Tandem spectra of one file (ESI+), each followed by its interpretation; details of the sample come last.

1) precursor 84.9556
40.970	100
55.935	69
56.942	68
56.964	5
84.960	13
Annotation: Reads as inorganic or metal-containing ion. RT = 1137 s

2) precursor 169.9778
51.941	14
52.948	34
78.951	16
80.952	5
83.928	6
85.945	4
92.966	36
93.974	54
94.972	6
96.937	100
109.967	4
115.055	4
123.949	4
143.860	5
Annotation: Reads as inorganic or metal-containing ion. RT = 1139 s

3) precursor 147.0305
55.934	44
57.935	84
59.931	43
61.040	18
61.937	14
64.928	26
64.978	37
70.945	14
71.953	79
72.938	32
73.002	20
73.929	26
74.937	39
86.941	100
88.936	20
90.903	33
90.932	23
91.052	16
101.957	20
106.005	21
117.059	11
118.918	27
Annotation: Reads as inorganic or metal-containing ion. RT = 1139 s

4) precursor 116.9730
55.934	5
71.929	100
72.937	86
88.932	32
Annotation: Reads as inorganic or metal-containing ion. RT = 1140 s

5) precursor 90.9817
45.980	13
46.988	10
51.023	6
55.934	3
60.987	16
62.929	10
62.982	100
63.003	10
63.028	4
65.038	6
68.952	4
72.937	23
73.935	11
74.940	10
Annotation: Reads as inorganic or metal-containing ion. RT = 1143 s

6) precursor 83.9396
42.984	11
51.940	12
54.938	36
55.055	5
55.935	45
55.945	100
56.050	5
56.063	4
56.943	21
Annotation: Reads as inorganic or metal-containing ion. RT = 1144 s

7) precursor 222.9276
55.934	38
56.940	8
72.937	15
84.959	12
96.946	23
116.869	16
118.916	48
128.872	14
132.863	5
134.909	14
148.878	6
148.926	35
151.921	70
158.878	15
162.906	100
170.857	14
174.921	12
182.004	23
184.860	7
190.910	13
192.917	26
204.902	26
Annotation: Ion formula probably C5H4O4PS2+. Some main peaks are unassigned, so the spectrum may be mixed. RT = 1147 s

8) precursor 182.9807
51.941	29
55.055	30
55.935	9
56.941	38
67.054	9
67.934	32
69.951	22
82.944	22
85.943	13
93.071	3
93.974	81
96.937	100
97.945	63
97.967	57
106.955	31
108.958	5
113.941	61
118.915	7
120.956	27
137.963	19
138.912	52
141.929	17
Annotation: Unassigned. RT = 1149 s

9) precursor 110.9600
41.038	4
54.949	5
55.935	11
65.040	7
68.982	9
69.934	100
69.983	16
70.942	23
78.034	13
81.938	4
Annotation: Reads as inorganic or metal-containing ion. RT = 1149 s

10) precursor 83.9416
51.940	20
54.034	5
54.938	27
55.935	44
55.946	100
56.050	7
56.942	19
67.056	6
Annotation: Neutral losses: CO to 55.946. RT = 1150 s

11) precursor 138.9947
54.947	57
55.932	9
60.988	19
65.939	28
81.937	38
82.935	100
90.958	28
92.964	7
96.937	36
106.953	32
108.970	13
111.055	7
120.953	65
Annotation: Reads as inorganic or metal-containing ion. RT = 1152 s

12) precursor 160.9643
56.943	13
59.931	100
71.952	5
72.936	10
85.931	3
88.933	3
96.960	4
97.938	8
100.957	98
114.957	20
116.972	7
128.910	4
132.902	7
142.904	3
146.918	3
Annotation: Reads as inorganic or metal-containing ion. RT = 1153 s

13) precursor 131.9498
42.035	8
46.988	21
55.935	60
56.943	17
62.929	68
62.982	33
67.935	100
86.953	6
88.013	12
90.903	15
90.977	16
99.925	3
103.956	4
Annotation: Reads as inorganic or metal-containing ion. RT = 1154 s

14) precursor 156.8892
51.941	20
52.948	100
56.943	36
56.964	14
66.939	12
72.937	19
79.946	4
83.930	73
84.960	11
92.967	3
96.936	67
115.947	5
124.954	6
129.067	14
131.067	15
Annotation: Reads as inorganic or metal-containing ion. RT = 1155 s

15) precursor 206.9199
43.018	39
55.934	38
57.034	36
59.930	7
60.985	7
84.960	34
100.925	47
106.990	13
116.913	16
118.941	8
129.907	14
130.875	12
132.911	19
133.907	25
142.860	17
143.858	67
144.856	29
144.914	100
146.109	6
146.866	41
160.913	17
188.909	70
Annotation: Neutral losses: H2O to 188.909, CH2O2 to 160.913. RT = 1155 s

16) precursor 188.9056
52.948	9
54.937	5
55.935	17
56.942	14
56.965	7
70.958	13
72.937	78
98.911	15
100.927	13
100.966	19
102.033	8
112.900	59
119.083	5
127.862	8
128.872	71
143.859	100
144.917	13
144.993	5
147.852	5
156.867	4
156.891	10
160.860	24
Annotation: Reads as inorganic or metal-containing ion. RT = 1156 s

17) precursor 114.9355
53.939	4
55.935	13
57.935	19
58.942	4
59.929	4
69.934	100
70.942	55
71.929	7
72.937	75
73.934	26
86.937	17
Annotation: Reads as inorganic or metal-containing ion. RT = 1161 s

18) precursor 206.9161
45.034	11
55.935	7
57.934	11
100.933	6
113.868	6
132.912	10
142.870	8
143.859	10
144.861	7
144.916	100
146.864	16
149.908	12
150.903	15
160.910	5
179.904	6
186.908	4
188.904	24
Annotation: Neutral losses: H2O to 188.904. RT = 1163 s

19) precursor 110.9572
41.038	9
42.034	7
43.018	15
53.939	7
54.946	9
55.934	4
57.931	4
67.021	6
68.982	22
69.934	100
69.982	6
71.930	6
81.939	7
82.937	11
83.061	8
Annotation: No confident match or formula. RT = 1174 s

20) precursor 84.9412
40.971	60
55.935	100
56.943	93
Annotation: Reads as inorganic or metal-containing ion. RT = 1175 s

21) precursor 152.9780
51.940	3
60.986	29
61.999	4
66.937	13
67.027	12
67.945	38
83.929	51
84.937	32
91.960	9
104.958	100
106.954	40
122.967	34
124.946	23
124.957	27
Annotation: Neutral losses: C2H4 to 124.946, CH2O to 122.967. RT = 1178 s

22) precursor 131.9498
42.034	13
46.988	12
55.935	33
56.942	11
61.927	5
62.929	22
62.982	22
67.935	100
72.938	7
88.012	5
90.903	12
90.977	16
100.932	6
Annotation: Reads as inorganic or metal-containing ion. RT = 1179 s

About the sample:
Organism: Homo sapiens
Mass spectrometer: 6545 Q-TOF LC/MS
Method: reversed-phase LC
Dose: 5 uL injection
Project: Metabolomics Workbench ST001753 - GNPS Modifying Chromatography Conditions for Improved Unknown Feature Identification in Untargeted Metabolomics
Keywords: GNPS
Accession: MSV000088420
